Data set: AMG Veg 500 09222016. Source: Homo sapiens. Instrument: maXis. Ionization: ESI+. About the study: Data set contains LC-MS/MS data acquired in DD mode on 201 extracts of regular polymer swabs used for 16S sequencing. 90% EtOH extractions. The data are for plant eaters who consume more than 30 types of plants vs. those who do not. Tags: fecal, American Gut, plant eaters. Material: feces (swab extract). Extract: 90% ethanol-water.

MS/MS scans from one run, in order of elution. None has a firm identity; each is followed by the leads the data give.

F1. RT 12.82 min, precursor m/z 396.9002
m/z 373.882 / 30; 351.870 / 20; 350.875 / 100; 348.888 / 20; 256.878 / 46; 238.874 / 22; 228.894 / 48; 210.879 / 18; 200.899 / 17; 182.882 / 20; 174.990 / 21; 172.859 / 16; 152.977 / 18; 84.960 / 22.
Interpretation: Likely inorganic or metal-containing ion.

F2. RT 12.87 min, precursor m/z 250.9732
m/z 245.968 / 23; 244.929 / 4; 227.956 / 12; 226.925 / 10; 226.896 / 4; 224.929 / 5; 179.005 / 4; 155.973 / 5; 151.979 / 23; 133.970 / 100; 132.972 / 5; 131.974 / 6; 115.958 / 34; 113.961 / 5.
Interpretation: Likely inorganic or metal-containing ion.

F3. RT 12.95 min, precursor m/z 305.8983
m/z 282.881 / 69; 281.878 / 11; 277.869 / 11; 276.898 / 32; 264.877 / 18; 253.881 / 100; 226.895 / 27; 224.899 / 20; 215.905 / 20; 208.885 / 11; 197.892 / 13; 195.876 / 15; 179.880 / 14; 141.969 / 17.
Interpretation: Likely inorganic or metal-containing ion.

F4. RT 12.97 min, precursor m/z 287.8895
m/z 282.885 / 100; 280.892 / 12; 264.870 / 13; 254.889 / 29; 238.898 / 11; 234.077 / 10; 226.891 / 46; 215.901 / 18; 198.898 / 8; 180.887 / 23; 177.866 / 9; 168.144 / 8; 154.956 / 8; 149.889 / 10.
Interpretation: Likely inorganic or metal-containing ion.
